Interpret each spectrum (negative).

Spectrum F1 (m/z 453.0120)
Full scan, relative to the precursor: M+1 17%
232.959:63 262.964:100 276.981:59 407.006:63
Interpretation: Likely inorganic or metal-containing ion. This scan alone may not settle the call. Estimated probability 0.78. RT = 1.5 min CE 30.

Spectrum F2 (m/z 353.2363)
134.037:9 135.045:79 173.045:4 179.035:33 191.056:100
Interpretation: Composition C20H33O5-; not identified further. Estimated probability 0.94. The spectrum may be mixed. RT = 1.6 min CE 30.
Annotated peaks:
  135.045 C8H7O2-
  173.045 C7H9O5-
  179.035 C9H7O4-
Candidates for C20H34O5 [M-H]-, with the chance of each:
  0.16 CC1CCC2(CO)C(C(=O)O)=CCCC2C1(C)CCC(CO)CCO
  0.84 none of these

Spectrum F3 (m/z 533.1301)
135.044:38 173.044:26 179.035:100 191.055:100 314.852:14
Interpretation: Composition C25H25O13-; not identified further. This scan alone may not settle the call. RT = 1.6 min CE 30.

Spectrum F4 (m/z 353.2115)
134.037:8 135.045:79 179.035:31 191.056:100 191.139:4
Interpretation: Candidate ion formulas, none certain: C16H34O6P- 0.55. If right, neutral C16H35O6P, [M-H]-. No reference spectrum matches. The spectrum may be mixed. RT = 1.6 min CE 30.

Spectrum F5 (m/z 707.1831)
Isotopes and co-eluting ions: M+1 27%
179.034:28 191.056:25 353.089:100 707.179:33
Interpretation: Composition C32H35O18-; not identified further. RT = 1.6 min CE 30.

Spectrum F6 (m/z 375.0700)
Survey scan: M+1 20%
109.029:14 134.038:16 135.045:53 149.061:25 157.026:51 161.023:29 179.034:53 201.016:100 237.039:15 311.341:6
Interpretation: Likely Chlorogenic Acid, O=C(C=Cc1ccc(O)c(O)c1)OC1CC(O)(C(=O)O)CC(O)C1O or a close isomer (C16H18O9, [M+Na-2H]-). Another ion of the same compound would help confirm this. Estimated probability 0.78. RT = 1.7 min CE 30.
Annotated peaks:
  109.029 C6H5O2-
  134.038 C8H6O2-•
  135.045 C8H7O2-
  149.061 C9H9O2-
  157.026 C8H6NaO2-
  161.023 C9H5O3-
  179.034 C9H7O4-
  201.016 C9H6NaO4-
  237.039 C11H9O6-

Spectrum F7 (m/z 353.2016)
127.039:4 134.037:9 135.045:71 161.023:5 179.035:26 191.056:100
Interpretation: Candidate ion formulas, none certain: C16H33O6S- 0.60. If right, neutral C16H34O6S, [M-H]-. If C16H33O6S-: main product ions: 191.056 C7H11O6-, 135.045 C8H7O2-, 127.039 C6H7O3-. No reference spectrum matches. The spectrum may be mixed. RT = 1.7 min CE 30.

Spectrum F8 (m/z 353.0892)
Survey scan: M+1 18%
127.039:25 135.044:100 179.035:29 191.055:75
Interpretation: [M-H]- of C16H18O9, probably Chlorogenic Acid, O=C(C=Cc1ccc(O)c(O)c1)OC1CC(O)(C(=O)O)CC(O)C1O. Estimated probability 0.85. RT = 2.0 min CE 30.
Annotated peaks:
  127.039 C6H7O3-
  179.035 C9H7O4- caffeate
  191.055 C7H11O6- quinate
Candidates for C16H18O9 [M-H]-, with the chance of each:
  0.85 Chlorogenic Acid, O=C(C=Cc1ccc(O)c(O)c1)OC1CC(O)(C(=O)O)CC(O)C1O
  0.04 Cryptochlorogenic acid, O=C(C=Cc1ccc(O)c(O)c1)OC1C(O)CC(O)(C(=O)O)CC1O
  0.11 none of these

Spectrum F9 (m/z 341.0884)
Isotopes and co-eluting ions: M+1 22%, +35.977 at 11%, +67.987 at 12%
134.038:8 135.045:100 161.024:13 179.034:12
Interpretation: Likely Caffeic acid 3-glucoside, O=C(O)C=Cc1ccc(O)c(OC2OC(CO)C(O)C(O)C2O)c1 or a close isomer (C15H18O9, [M-H]-). Estimated probability 0.85. RT = 2.2 min CE 30.
Annotated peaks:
  135.045 C8H7O2-
  161.024 C9H5O3-
  179.034 C9H7O4-
Candidates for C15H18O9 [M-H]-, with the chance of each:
  0.10 Glucocaffeic acid, O=C(O)C=Cc1ccc(OC2OC(CO)C(O)C(O)C2O)c(O)c1
  0.10 Caffeic acid hexoside, O=C(C=Cc1ccc(O)c(O)c1)OC1OC(CO)C(O)C(O)C1O
  0.06 Caffeic acid 3-glucoside, O=C(O)C=Cc1ccc(O)c(OC2OC(CO)C(O)C(O)C2O)c1
  0.74 none of these

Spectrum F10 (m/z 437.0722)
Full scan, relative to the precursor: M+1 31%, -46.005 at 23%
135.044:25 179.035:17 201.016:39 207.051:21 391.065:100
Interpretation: Tentative composition C17H18NaO12-. Another ion of the same compound would help confirm this. Estimated probability 0.84. RT = 2.2 min CE 30.
Annotated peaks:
  135.044 C8H7O2-
  179.035 C9H7O4-
  201.016 C9H6NaO4-
  207.051 C7H11O7-
  391.065 C16H16NaO10- loss of CH2O2

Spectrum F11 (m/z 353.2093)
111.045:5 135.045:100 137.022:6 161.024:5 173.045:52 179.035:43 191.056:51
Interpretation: Low-mass fragments fit 111.045 C6H7O2-. Candidate ion formulas, none certain: C16H34O6P- 0.46. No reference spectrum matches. The spectrum may be mixed. RT = 2.3 min CE 30.

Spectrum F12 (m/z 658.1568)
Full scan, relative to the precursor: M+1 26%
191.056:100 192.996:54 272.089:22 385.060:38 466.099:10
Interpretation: Tentative composition C26H32N3O15S-. Estimated probability 0.66. RT = 2.8 min CE 30.
Annotated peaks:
  191.056 C7H11O6-
  192.996 C9H5O3S-
  272.089 C10H14N3O6-

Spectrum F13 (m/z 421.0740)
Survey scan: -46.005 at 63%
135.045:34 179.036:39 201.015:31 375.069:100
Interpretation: Tentative composition C17H18NaO11-. Another ion of the same compound would help confirm this. Estimated probability 0.64. RT = 2.8 min CE 30.
Annotated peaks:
  135.045 C8H7O2-
  375.069 C16H16NaO9- loss of CH2O2

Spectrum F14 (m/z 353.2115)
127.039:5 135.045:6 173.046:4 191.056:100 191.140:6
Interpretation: Candidate ion formulas, none certain: C16H34O6P- 0.58. If right, neutral C16H35O6P, [M-H]-. If C16H34O6P-: fragment formulas: 135.045 C8H7O2-, 127.039 C6H7O3-. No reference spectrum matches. The spectrum may be mixed. RT = 2.9 min CE 30.

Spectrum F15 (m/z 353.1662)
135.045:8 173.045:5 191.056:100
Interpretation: Candidate ion formulas, none certain: C15H29O7S- 0.08. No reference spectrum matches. The spectrum may be mixed. RT = 3.0 min CE 30.

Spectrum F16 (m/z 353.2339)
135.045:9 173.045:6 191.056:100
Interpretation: Composition C20H33O5-; not identified further. Some main peaks are unassigned, so the spectrum may be mixed. The spectrum may be mixed. RT = 3.0 min CE 30.

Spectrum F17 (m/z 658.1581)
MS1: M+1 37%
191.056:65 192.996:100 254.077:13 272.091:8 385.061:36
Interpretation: Tentative composition C26H32N3O15S-. Estimated probability 0.66. RT = 3.0 min CE 30.
Annotated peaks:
  191.056 C7H11O6-
  192.996 C9H5O3S-
  254.077 C10H12N3O5-
  272.091 C7H18N3O6S-
Candidates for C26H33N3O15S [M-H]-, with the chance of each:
  0.10 NC(CCC(=O)NC(CSc1cc(C=CC(=O)OC2CC(O)(C(=O)O)CC(O)C2O)cc(O)c1O)C(=O)NCC(=O)O)C(=O)O (in silico)
  0.06 NC(CCC(=O)NC(CSc1c(C=CC(=O)OC2CC(O)(C(=O)O)CC(O)C2O)ccc(O)c1O)C(=O)NCC(=O)O)C(=O)O (in silico)
  0.84 none of these

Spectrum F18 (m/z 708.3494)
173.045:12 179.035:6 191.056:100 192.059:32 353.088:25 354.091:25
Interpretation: No confident formula. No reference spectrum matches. The spectrum may be mixed. RT = 3.0 min CE 30.

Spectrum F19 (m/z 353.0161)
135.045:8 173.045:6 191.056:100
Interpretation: Candidate ion formulas, none certain: C15H13O6S2- 0.87. If right, neutral C15H14O6S2, [M-H]-. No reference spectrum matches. The spectrum may be mixed. RT = 3.0 min CE 30.

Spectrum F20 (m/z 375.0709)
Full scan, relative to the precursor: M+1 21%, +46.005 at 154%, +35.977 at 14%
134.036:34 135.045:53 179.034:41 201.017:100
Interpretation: [M+Na-2H]- of C16H18O9, probably Chlorogenic Acid, O=C(C=Cc1ccc(O)c(O)c1)OC1CC(O)(C(=O)O)CC(O)C1O. Likely class: Cinnamic acids and derivatives. Another ion of the same compound would help confirm this. Estimated probability 0.80. RT = 3.0 min CE 30.
Annotated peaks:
  135.045 C8H7O2- from *C=Cc1ccc(O)c(O)c1
  179.034 C9H7O4- caffeate
  201.017 C9H6NaO4-

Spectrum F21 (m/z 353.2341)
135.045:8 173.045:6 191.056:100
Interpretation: Composition C20H33O5-; not identified further. Some main peaks are unassigned, so the spectrum may be mixed. The spectrum may be mixed. RT = 3.1 min CE 30.

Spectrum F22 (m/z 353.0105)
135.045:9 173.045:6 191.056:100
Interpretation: Candidate ion formulas, none certain: C13H11N2O6P2- 0.27. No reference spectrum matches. The spectrum may be mixed. RT = 3.1 min CE 30.

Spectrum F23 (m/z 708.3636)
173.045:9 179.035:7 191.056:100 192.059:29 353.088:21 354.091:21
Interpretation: No confident formula. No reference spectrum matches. The spectrum may be mixed. RT = 3.1 min CE 30.

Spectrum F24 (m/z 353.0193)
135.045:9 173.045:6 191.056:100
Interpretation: Candidate ion formulas, none certain: C11H15O9P2- 0.32; C11H13O11S- 0.22. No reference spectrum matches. The spectrum may be mixed. RT = 3.1 min CE 30.

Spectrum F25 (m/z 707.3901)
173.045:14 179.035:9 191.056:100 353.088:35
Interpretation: No confident formula. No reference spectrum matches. The spectrum may be mixed. RT = 3.2 min CE 30.

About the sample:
Organism or sample type: Ipomoea batatas
Instrument: Shimadzu LCMS-9030
Run details: strain: Blesbok; material: leaves; method: reversed-phase C18, negative mode, Shimadzu LCMS-9030 qTOF; extract: 80% methanol; sample source: leaves Biological Replication
Dataset: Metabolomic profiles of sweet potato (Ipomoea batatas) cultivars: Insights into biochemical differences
